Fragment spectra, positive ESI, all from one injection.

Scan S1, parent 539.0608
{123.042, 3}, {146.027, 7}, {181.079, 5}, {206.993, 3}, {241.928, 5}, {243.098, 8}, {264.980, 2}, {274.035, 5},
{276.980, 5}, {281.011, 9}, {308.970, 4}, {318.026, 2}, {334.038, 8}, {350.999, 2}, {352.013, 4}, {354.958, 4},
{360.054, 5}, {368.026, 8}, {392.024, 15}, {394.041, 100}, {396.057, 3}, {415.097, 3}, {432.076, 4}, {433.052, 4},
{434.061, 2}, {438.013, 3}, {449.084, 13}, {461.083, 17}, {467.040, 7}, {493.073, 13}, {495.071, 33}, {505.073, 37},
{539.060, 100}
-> Precursor loses H2S to 505.073, CO2 to 495.071. RT 3.1 min.

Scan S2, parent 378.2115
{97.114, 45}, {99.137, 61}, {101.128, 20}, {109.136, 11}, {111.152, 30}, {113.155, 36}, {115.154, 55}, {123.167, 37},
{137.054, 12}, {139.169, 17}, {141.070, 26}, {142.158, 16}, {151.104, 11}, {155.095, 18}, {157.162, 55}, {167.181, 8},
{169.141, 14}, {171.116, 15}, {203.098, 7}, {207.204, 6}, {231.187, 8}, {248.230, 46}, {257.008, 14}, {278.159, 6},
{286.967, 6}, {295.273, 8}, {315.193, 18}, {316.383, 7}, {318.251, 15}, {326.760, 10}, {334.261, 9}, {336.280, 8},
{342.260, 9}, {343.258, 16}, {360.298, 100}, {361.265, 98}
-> Tentative composition C17H32NO8+. This scan alone may not settle the call. Some main peaks are unassigned, so the spectrum may be mixed. RT 3.2 min.

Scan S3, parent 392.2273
{95.085, 18} C7H11+, {97.064, 87} C6H9O+, {99.044, 100} C5H7O2+, {101.059, 56} C5H9O2+, {107.087, 13}, {109.065, 27} C7H9O+, {109.101, 15} C8H13+, {111.080, 39} C7H11O+,
{113.059, 55} C6H9O2+, {115.075, 53} C6H11O2+, {123.081, 27} C8H11O+, {127.076, 27} C7H11O2+, {131.071, 31} C6H11O3+, {137.057, 14}, {149.023, 15} C8H5O3+, {157.086, 16} C8H13O3+,
{169.086, 24} C9H13O3+, {203.044, 40}, {204.046, 58}, {215.816, 12}, {279.906, 14}, {303.233, 13}, {374.222, 25}, {374.266, 10}
-> Tentative composition C18H34NO8+. Confidence 0.64. RT 3.2 min.

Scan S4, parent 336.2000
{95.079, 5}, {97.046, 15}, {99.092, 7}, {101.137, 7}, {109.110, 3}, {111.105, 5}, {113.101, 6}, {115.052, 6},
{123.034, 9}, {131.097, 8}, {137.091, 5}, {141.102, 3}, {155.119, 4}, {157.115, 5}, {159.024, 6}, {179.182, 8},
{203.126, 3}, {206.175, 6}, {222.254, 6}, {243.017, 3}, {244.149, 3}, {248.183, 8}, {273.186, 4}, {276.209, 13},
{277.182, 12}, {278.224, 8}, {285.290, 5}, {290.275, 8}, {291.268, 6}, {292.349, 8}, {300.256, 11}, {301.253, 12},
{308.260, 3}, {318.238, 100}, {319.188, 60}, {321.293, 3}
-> Tentative composition C15H30NO7+. Another ion of the same compound would help confirm this. Some main peaks are unassigned, so the spectrum may be mixed. RT 3.2 min.

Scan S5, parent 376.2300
{91.891, 4}, {93.931, 4}, {94.874, 4}, {95.085, 8} C7H11+, {97.064, 46} C6H9O+, {99.044, 100} C5H7O2+, {100.084, 4}, {101.059, 14} C5H9O2+,
{107.085, 5} C8H11+, {109.065, 12} C7H9O+, {111.043, 10} C6H7O2+, {111.080, 8} C7H11O+, {113.060, 21} C6H9O2+, {115.075, 30} C6H11O2+, {123.080, 20} C8H11O+, {125.059, 14} C7H9O2+,
{127.075, 7} C7H11O2+, {131.071, 7} C6H11O3+, {139.075, 6} C8H11O2+, {141.091, 19} C8H13O2+, {142.098, 18}, {157.086, 36} C8H13O3+, {165.793, 4}, {166.826, 4},
{169.086, 12} C9H13O3+, {171.065, 7} C8H11O4+, {176.783, 4}, {179.105, 4}, {222.920, 4}, {260.125, 5}, {270.241, 5} C16H32NO2+, {359.171, 4},
{360.079, 4}
-> Tentative composition C18H34NO7+. This scan alone may not settle the call. Confidence 0.70. RT 3.2 min.

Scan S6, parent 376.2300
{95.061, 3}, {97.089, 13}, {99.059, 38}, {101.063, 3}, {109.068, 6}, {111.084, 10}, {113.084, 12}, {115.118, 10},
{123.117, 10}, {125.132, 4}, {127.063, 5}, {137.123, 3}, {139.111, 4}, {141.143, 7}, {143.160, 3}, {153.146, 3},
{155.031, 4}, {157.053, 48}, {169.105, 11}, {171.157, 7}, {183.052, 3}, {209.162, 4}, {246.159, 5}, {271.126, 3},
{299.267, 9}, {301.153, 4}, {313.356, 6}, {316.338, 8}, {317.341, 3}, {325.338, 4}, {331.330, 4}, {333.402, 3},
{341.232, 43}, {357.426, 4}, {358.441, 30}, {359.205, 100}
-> Tentative composition C18H34NO7+. This scan alone may not settle the call. RT 3.2 min.

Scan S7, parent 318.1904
{95.085, 6} C7H11+, {97.064, 43} C6H9O+, {99.044, 100} C5H7O2+, {101.059, 13} C5H9O2+, {109.064, 6} C7H9O+, {109.101, 3}, {111.044, 4} C6H7O2+, {111.080, 4},
{113.059, 13} C6H9O2+, {115.075, 36} C6H11O2+, {121.101, 2}, {123.080, 9} C8H11O+, {125.059, 5} C7H9O2+, {127.075, 3}, {137.096, 4} C9H13O+, {141.091, 8} C8H13O2+,
{142.098, 3}, {143.070, 4}, {145.050, 5} C6H9O4+, {156.102, 3}, {157.086, 41} C8H13O3+, {165.091, 2}, {167.106, 3}, {169.085, 6} C9H13O3+,
{203.091, 2}
-> Ion C15H28NO6+, likely [M+NH4]+ of C15H24O6; structure open. Confidence 0.88. RT 3.3 min.
Chance of each structure for C15H24O6 [M+NH4]+: CC=COC1C(C2COC(C)(C)O2)OC2OC(C)(C)OC21 0.11 | something else 0.89

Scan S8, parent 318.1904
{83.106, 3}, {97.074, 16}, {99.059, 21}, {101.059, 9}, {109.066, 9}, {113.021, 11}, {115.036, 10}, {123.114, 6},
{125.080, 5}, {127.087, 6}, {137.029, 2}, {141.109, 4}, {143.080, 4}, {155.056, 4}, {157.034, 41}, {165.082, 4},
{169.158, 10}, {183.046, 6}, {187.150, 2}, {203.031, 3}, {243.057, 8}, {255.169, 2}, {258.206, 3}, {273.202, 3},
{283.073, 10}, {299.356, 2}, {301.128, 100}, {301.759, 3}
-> Ion formula C15H28NO6+; adduct and structure open. This scan alone may not settle the call. Some main peaks are unassigned, so the spectrum may be mixed. RT 3.3 min.

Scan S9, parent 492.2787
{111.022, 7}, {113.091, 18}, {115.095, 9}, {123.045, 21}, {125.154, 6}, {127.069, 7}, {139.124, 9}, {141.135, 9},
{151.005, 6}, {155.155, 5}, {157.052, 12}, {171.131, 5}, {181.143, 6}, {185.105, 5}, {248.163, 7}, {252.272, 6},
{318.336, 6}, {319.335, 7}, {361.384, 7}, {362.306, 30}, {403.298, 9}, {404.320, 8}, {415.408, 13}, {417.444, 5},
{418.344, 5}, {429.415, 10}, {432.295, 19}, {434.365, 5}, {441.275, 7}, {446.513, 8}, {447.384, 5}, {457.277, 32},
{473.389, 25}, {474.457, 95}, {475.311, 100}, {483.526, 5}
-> Ion formula C23H42NO10+; adduct and structure open. This scan alone may not settle the call. Some main peaks are unassigned, so the spectrum may be mixed. RT 3.3 min.

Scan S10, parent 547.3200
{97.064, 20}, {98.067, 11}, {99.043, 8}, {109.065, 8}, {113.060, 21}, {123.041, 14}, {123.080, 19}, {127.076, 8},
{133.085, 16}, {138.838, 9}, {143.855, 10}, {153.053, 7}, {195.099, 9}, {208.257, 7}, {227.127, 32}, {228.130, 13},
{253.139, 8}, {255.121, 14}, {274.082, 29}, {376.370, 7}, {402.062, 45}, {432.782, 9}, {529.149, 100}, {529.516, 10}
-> Fragments with one fitting formula: 113.060 C6H9O2+, 109.065 C7H9O+. RT 3.4 min.

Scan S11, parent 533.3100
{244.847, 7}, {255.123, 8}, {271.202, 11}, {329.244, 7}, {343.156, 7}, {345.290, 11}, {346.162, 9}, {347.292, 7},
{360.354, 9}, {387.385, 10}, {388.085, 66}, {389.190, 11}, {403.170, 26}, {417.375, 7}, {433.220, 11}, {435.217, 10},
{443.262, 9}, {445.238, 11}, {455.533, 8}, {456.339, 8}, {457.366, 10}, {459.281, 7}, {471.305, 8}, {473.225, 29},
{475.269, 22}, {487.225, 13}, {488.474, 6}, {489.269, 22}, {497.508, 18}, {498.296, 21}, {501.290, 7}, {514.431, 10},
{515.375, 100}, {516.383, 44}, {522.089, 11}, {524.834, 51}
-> Tentative composition C30H45O8+. This scan alone may not settle the call. Some main peaks are unassigned, so the spectrum may be mixed. RT 3.4 min.

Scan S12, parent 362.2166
{95.085, 11} C7H11+, {97.064, 67} C6H9O+, {99.044, 100} C5H7O2+, {99.079, 6} C6H11O+, {101.059, 36} C5H9O2+, {105.921, 6}, {108.050, 6}, {110.911, 6},
{111.080, 16} C7H11O+, {113.059, 48} C6H9O2+, {115.075, 38} C6H11O2+, {119.087, 9}, {119.966, 6}, {123.036, 5}, {123.080, 28} C8H11O+, {127.002, 7} C5H3O4+,
{131.070, 20} C6H11O3+, {139.075, 8} C8H11O2+, {141.091, 15} C8H13O2+, {157.085, 19} C8H13O3+, {169.086, 8} C9H13O3+, {231.150, 6}, {258.096, 5}, {303.684, 7},
{313.376, 7}
-> Ion C17H32NO7+, likely [M+NH4]+ of C17H28O7; structure open. Confidence 0.78. RT 3.4 min.

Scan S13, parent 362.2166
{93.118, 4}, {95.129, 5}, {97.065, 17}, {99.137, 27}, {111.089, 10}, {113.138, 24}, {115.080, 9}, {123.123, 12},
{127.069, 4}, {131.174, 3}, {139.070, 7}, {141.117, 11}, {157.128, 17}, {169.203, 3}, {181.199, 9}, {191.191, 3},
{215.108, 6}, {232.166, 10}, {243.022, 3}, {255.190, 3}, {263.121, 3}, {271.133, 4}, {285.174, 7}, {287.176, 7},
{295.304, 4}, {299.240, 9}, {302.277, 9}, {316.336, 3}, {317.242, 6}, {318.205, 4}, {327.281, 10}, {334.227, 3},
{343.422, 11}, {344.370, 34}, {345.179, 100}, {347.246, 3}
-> Ion formula C17H32NO7+; adduct and structure open. This scan alone may not settle the call. RT 3.4 min.

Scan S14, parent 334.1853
{95.085, 18} C7H11+, {97.064, 100} C6H9O+, {99.044, 53} C5H7O2+, {101.031, 12}, {101.059, 66} C5H9O2+, {109.064, 26} C7H9O+, {111.044, 18} C6H7O2+, {111.080, 16} C7H11O+,
{113.059, 39} C6H9O2+, {115.075, 43} C6H11O2+, {117.052, 10}, {123.080, 21} C8H11O+, {131.070, 46} C6H11O3+, {137.096, 17} C9H13O+, {140.998, 12}, {169.085, 35} C9H13O3+,
{202.758, 11}, {215.127, 15} C11H19O4+, {259.793, 11}, {316.188, 25}
-> Ion C15H28NO7+, likely [M+NH4]+ of C15H24O7; structure open. This scan alone may not settle the call. Confidence 0.75. RT 3.4 min.

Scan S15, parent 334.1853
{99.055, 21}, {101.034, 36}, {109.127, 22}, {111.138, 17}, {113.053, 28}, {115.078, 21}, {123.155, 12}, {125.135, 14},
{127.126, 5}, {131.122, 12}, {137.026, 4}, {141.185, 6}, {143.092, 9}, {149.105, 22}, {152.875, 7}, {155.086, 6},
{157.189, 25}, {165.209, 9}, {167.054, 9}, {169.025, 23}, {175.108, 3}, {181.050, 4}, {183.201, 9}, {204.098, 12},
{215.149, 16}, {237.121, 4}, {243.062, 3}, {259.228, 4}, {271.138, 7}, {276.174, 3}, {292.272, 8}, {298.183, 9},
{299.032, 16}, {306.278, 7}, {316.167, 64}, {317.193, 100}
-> Ion formula C15H28NO7+; adduct and structure open. This scan alone may not settle the call. Some main peaks are unassigned, so the spectrum may be mixed. RT 3.4 min.

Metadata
Sample origin: Homo sapiens
MS platform: LTQ Velos ETD
Method: LC-MS/MS lipidomics positive mode
Material: blood plasma
Clinical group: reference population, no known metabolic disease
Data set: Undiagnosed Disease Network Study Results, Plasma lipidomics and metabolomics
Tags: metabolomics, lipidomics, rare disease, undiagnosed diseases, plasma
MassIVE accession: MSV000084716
